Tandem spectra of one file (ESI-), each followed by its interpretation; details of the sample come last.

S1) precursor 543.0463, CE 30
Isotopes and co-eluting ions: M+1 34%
300.026; 7
301.035; 100 [C15H9O7-]
463.090; 29
Interpretation: Ion C21H19O15S-, likely [M-H]- of C21H20O15S; structure open. Class: Flavonoids. Retention time: 206 s.

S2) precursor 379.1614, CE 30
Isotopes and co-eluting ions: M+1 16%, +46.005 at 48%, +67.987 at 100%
137.097; 37 [C9H13O-]
155.108; 98 [C9H15O2-]
199.098; 100 [C10H15O4-]
Interpretation: Ion C16H27O10-, likely [M-H]- of C16H28O10; structure open. Class: Fatty Acyls. Retention time: 217 s.

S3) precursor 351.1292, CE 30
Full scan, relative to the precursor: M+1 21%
101.060; 100 [C5H9O2-]
113.023; 47 [C5H5O3-]
133.029; 74 [C8H5O2-]
Interpretation: Best ion formula, uncertain: C14H23O10-. A better scan would help confirm this. Retention time: 218 s.

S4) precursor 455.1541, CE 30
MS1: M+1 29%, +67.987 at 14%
101.023; 25 [C2H6NaO3-]
161.025; 8
163.111; 14 [C9H16NaO-]
207.102; 45 [C12H15O3-]
229.084; 63 [C12H14NaO3-]
247.096; 100
289.108; 27 [C16H17O5-]
387.166; 81 [C18H27O9- (loss of CHNaO2)]
409.149; 20 [C18H26NaO9- (loss of CH2O2)]
447.801; 16
Interpretation: Ion formula C19H28NaO11-; adduct and structure open. This ion alone may not settle the call. Retention time: 219 s.

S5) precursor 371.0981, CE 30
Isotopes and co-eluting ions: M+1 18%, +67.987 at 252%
121.030; 100 [C7H5O2-]
135.044; 49
Interpretation: Best ion formula, uncertain: C16H19O10-. A better scan would help confirm this. Retention time: 219 s.

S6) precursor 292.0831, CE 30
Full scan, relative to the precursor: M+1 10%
111.031; 38
147.045; 100 [C9H7O2-]
Interpretation: Ion formula C14H14NO6-; adduct and structure open. Retention time: 205 s.

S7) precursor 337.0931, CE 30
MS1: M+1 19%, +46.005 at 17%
111.045; 6 [C6H7O2-]
119.050; 19 [C8H7O-]
129.019; 5 [C5H5O4-]
145.028; 6
163.037; 8
173.044; 6 [C7H9O5-]
191.056; 100 [C7H11O6-]
Interpretation: Likely O=C(C=Cc1ccc(O)cc1)OC1CC(O)(C(=O)O)CC(O)C1O or a close isomer (C16H18O8, [M-H]-). Class: Organooxygen compounds. Retention time: 215 s.
Chance of each structure for C16H18O8 [M-H]-: 28% O=C(C=Cc1ccc(O)cc1)OC1CC(O)(C(=O)O)CC(O)C1O | 13% O=C(C=Cc1ccc(O)cc1)OC1(C(=O)O)CC(O)C(O)C(O)C1 | 3% 4-P-Coumaroylquinic acid, O=C(C=Cc1ccc(O)cc1)OC1C(O)CC(O)(C(=O)O)CC1O | 3% O=C(C=Cc1ccc(O)cc1)OC(=O)C1(O)CC(O)C(O)C(O)C1 | 53% other

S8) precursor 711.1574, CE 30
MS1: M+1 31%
191.056; 100 [C7H11O6-]
194.063; 7
353.088; 41 [C16H17O9-]
375.073; 18 [C18H15O9-]
Interpretation: Ion C34H31O17-, likely [M-H]- of C34H32O17; structure open. Retention time: 211 s.

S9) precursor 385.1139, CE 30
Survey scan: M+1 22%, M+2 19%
113.025; 100 [C5H5O3-]
267.072; 91 [C9H15O9-]
Interpretation: Best ion formula, uncertain: C17H21O10-. A better scan would help confirm this. Retention time: 222 s.

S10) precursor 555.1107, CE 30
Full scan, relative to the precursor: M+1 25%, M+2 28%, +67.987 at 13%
179.038; 9
201.016; 13 [C9H6NaO4-]
335.079; 13
375.070; 100 [C16H16NaO9-]
Interpretation: Ion C25H24NaO13-, likely [M+Na-2H]- of C25H26O13; structure open. This ion alone may not settle the call. Retention time: 209 s.

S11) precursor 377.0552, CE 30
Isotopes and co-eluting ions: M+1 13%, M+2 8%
135.045; 45 [C8H7O2-]
138.970; 31 [C2H3O5S-]
241.003; 100 [C6H9O8S-]
Interpretation: Ion formula C14H17O10S-; adduct and structure open. Class: Organooxygen compounds. Retention time: 205 s.

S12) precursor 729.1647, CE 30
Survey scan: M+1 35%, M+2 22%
191.055; 6 [C7H11O6-]
375.070; 100
Interpretation: Ion formula C32H34NaO18-; adduct and structure open. This ion alone may not settle the call. Retention time: 205 s.

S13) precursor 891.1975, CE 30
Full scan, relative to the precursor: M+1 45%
353.087; 13 [C16H17O9-]
371.099; 57 [C16H19O10-]
375.065; 12
533.129; 47 [C25H25O13-]
555.110; 16 [C25H24NaO13-]
891.195; 100 [C41H40NaO21- precursor]
Interpretation: Best ion formula, uncertain: C41H40NaO21-. This ion alone may not settle the call. Retention time: 217 s.

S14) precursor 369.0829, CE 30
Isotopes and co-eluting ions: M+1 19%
109.028; 11
127.040; 8 [C6H7O3-]
207.051; 100 [C7H11O7-]
Interpretation: Ion C16H17O10-, likely [M-H]- of C16H18O10; structure open. Retention time: 206 s.
Chance of each structure for C16H18O10 [M-H]-: 12% O=C(C=Cc1ccc(O)c(O)c1)OC1CC(O)(C(=O)O)C(O)C(O)C1O | 6% O=C(C=Cc1ccc(O)c(O)c1)OC1C(O)C(O)CC(O)(C(=O)O)C1O (in silico) | 82% other

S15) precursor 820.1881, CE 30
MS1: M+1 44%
173.044; 7
191.056; 4 [C7H11O6-]
192.996; 13 [C9H5O3S-]
353.087; 26
513.104; 4
547.092; 100
658.154; 5
820.191; 9 [C35H38N3O18S- precursor]
Interpretation: Best ion formula, uncertain: C35H38N3O18S-. Retention time: 220 s.

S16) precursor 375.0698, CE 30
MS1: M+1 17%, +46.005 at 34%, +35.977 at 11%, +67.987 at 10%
135.044; 81
157.026; 57
161.022; 59 [C7H6NaO3-]
179.035; 73 [C9H7O4- caffeate]
201.017; 100 [C9H6NaO4-]
Interpretation: [M+Na-2H]- of C16H18O9, probably Chlorogenic Acid, O=C(C=Cc1ccc(O)c(O)c1)OC1CC(O)(C(=O)O)CC(O)C1O. Class: Cinnamic acids and derivatives. This ion alone may not settle the call. Retention time: 214 s.

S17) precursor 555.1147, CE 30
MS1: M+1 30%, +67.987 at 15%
147.606; 5
375.069; 100 [C16H16NaO9-]
Interpretation: Best ion formula, uncertain: C25H24NaO13-. This ion alone may not settle the call. Retention time: 209 s.

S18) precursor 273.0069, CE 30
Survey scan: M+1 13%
117.033; 13 [C8H5O-]
133.029; 39 [C8H5O2-]
134.037; 76 [C8H6O2-•]
161.024; 100 [C9H5O3-]
193.052; 81
Interpretation: Tentatively methyl 3-(4-hydroxy-3-sulfooxyphenyl)prop-2-enoate, COC(=O)C=Cc1ccc(O)c(OS(=O)(=O)O)c1 or a related isomer (C10H10O7S, [M-H]-). Class: Cinnamic acids and derivatives. Retention time: 217 s.
Chance of each structure for C10H10O7S [M-H]-: 8% methyl 3-(4-hydroxy-3-sulfooxyphenyl)prop-2-enoate, COC(=O)C=Cc1ccc(O)c(OS(=O)(=O)O)c1 | 6% methyl 3-(3-hydroxy-4-sulfooxyphenyl)prop-2-enoate, COC(=O)C=Cc1ccc(OS(=O)(=O)O)c(O)c1 | 86% other

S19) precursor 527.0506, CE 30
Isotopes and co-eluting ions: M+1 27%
285.040; 100 [C15H9O6-]
327.051; 5 [C17H11O7-]
447.099; 5
Interpretation: Best ion formula, uncertain: C21H19O14S-. Retention time: 215 s.
Chance of each structure for C21H20O14S [M-H]-: 12% Luteolin 7-sulfate-3'-glucoside, O=c1cc(-c2ccc(O)c(OC3OC(CO)C(O)C(O)C3O)c2)oc2cc(OS(=O)(=O)O)cc(O)c12 | 88% other

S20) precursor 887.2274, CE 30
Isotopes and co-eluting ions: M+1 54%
191.054; 11
353.087; 38 [C16H17O9-]
371.097; 22 [C16H19O10-]
533.131; 100 [C25H25O13-]
887.219; 12 [C41H43O22- precursor]
Interpretation: Best ion formula, uncertain: C41H43O22-. Retention time: 211 s.

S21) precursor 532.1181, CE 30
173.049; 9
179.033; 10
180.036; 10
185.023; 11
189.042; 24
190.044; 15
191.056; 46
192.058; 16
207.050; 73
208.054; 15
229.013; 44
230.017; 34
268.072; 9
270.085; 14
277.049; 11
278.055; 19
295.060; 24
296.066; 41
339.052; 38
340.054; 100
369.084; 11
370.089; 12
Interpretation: Best ion formula, uncertain: C25H23O13-. What was isolated is the M+1 isotope of that ion. Retention time: 218 s.

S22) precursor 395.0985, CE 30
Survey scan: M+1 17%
135.044; 16 [C8H7O2-]
155.033; 10
173.046; 100 [C7H9O5-]
233.066; 12 [C9H13O7-]
Interpretation: Tentatively CC(=O)OC1C(O)CC(O)(C(=O)O)CC1OC(=O)C=Cc1ccc(O)c(O)c1 or a related isomer (C18H20O10, [M-H]-). Class: Organooxygen compounds. Retention time: 207 s.
Chance of each structure for C18H20O10 [M-H]-: 35% CC(=O)OC1C(O)CC(O)(C(=O)O)CC1OC(=O)C=Cc1ccc(O)c(O)c1 | 6% CC(=O)OC1(C(=O)O)CC(O)C(OC(=O)C=Cc2ccc(O)c(O)c2)C(O)C1 | 5% CC(=O)OC1CC(O)(C(=O)O)CC(O)C1OC(=O)C=Cc1ccc(O)c(O)c1 (in silico) | 54% other

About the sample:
Species: Ipomoea batatas
Mass spectrometer: Shimadzu LCMS-9030
Strain: Jane
Material: leaves
Extract: 80% methanol
Method: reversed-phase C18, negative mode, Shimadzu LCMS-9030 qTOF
Sample: number: 2; chromatography: Reversed phase; Shim pack Velox C18 (100 x 2.1 mm, 2.7 um)
Data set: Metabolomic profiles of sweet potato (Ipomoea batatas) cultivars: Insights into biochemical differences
